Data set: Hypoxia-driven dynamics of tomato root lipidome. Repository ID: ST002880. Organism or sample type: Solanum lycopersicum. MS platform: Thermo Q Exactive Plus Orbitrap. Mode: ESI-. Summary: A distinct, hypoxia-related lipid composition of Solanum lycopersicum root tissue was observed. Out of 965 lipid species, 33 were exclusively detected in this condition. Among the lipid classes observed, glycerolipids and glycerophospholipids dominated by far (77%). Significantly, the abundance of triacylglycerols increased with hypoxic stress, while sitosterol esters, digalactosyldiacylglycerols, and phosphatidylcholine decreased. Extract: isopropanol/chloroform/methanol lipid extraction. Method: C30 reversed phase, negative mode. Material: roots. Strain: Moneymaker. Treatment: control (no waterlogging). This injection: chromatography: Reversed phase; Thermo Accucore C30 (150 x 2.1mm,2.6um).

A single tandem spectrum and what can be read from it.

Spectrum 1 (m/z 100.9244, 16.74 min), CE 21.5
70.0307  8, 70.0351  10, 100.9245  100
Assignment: Likely inorganic or metal-containing ion. This scan alone may not settle the call. (p = 0.78) The spectrum may be mixed.
